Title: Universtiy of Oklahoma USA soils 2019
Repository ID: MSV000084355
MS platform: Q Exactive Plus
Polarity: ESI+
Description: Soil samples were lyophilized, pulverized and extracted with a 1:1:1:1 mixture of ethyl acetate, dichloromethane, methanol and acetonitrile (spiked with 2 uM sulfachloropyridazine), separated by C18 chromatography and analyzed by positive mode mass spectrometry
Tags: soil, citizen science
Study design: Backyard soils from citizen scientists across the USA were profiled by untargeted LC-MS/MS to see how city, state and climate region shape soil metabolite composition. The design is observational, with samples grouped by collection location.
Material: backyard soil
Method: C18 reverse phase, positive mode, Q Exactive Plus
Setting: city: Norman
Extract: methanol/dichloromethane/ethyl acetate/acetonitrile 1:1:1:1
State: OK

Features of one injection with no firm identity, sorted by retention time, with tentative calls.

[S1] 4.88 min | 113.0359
s (>40%): 70.0293 [C3H4NO+ (loss of HNCO)]; 113.0347 [C4H5N2O2+ precursor]
m (10-40%): 69.0341; 96.0084 [C4H2NO2+ (loss of NH3)]
w (<10%): 68.0499; 90.0010; 95.0243 [C4H3N2O+ (loss of H2O)]
Interpretation: Tentatively Uracil, O=c1cc[nH]c(=O)[nH]1 (C4H4N2O2, [M+H]+). (p = 0.52).
Ranked candidates for C4H4N2O2 [M+H]+: Uracil, O=c1cc[nH]c(=O)[nH]1, p=52%; other, p=48%

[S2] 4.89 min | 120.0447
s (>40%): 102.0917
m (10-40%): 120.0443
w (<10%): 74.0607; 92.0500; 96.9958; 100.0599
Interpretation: Best ion formula, uncertain: C7H6NO+. This spectrum alone may not be enough to confirm it.

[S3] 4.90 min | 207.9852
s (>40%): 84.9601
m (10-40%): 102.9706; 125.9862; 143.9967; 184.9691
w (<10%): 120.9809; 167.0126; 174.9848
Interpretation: Reads as inorganic or metal-containing ion. (p = 0.80)

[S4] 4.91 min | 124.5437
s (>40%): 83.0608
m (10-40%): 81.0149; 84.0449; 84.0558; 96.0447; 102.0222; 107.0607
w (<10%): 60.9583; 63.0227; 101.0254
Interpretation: Not annotated.

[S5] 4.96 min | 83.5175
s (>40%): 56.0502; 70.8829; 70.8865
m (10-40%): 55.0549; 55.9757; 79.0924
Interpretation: No confident match or formula.

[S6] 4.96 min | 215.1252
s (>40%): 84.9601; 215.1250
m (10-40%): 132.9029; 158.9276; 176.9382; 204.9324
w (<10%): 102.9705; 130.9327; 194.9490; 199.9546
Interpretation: Reads as inorganic or metal-containing ion. (p = 0.80)

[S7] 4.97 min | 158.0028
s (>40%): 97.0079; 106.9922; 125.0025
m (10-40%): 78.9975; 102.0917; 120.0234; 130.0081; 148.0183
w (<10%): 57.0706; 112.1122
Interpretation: Precursor loses CO to 130.0081.

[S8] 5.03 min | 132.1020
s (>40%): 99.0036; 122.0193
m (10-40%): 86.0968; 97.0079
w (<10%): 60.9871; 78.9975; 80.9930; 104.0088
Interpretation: Composition C6H14NO2+; not identified further. Much of the strong signal is not assigned to this ion.

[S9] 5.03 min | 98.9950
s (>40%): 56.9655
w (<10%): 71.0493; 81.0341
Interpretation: Reads as inorganic or metal-containing ion. A better scan would help confirm this. (p = 0.74)

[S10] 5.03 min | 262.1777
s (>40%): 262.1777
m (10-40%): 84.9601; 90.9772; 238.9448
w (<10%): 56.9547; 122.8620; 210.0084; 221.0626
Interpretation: Reads as inorganic or metal-containing ion. (p = 0.80)

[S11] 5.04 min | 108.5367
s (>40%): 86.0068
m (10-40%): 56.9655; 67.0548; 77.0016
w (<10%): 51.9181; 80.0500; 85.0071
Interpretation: No annotation.

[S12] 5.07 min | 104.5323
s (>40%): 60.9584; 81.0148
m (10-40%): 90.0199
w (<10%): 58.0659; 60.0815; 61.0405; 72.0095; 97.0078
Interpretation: Unassigned.

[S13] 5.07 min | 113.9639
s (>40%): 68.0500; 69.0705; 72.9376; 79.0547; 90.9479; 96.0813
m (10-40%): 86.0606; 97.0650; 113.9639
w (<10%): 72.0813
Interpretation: Likely iron adduct ion: FeC2H4NO+. (p = 0.97)

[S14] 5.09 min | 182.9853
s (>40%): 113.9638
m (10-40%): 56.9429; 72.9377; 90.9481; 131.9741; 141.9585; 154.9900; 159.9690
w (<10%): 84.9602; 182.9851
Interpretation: Reads as inorganic or metal-containing ion. (p = 0.80)

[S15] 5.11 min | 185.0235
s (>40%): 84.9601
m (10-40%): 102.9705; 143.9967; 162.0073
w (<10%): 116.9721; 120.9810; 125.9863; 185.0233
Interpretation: Likely calcium adduct ion: CaC5H9N2O3+. (p = 0.93)

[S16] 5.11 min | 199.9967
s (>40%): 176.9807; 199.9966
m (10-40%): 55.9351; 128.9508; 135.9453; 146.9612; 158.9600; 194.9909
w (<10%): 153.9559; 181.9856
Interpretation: Reads as inorganic or metal-containing ion. (p = 0.80)

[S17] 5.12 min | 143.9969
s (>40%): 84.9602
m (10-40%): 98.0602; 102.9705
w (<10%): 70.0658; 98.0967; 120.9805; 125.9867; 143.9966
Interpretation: Reads as inorganic or metal-containing ion. (p = 0.80)

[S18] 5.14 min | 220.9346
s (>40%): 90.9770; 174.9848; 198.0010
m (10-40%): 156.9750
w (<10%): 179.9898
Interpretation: Reads as inorganic or metal-containing ion. (p = 0.80)

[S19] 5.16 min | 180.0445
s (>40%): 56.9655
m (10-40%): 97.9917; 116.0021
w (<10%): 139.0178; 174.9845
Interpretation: Likely calcium adduct ion: CaC6H10N3O+. (p = 0.59)

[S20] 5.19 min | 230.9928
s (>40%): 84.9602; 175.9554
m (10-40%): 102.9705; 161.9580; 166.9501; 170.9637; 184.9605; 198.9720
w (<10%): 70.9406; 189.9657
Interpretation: Reads as inorganic or metal-containing ion. (p = 0.80)

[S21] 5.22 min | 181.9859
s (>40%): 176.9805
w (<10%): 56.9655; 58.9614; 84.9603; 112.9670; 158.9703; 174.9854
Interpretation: Reads as inorganic or metal-containing ion. (p = 0.80)

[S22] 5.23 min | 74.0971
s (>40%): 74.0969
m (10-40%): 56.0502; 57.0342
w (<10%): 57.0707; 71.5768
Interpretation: Best ion formula, uncertain: C4H12N+.

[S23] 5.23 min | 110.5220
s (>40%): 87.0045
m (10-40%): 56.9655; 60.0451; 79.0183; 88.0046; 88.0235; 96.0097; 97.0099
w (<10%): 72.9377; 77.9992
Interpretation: Unassigned.

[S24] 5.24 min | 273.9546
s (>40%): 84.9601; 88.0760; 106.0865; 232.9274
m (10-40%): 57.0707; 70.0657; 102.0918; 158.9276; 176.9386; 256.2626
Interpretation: Fragments with one fitting formula: 70.0657 C4H8N+, 57.0707 C4H9+. Often a marker: 70.0657 (proline immonium); isomers are possible.

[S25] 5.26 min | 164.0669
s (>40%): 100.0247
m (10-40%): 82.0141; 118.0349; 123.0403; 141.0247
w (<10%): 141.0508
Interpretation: Likely magnesium adduct ion: MgC6H10N3O+. (p = 0.56)

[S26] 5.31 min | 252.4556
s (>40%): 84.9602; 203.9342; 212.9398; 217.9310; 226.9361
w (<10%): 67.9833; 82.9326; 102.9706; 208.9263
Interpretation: Reads as inorganic or metal-containing ion. (p = 0.80)

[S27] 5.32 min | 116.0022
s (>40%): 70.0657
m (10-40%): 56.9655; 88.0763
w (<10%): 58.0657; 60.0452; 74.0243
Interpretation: Unknown.

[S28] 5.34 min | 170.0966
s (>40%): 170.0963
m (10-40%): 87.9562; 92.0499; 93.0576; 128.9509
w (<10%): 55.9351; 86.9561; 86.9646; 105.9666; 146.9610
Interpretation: Best ion formula, uncertain: C12H12N+. This spectrum alone may not be enough to confirm it.

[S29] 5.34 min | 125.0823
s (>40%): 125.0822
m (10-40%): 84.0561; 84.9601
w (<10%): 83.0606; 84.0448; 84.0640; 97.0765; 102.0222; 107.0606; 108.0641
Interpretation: Composition C5H9N4+; not identified further.

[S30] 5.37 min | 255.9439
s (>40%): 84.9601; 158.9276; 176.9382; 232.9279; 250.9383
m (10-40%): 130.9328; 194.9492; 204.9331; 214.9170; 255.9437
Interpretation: Reads as inorganic or metal-containing ion. (p = 0.80)

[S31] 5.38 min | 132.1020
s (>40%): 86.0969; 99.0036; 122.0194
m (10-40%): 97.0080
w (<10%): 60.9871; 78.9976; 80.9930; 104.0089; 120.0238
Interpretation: Composition C6H14NO2+; not identified further. Much of the strong signal is not assigned to this ion.

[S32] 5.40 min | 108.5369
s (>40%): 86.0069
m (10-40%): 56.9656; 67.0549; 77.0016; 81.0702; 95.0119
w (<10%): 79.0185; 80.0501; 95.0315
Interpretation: Unknown.

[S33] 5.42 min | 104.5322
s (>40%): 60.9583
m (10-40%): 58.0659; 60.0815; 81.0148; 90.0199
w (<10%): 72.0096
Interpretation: Unassigned.

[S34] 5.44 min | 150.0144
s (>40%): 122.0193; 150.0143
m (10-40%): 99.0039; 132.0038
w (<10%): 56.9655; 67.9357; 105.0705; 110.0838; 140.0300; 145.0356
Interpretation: Precursor loses H2O to 132.0038, CO to 122.0193.
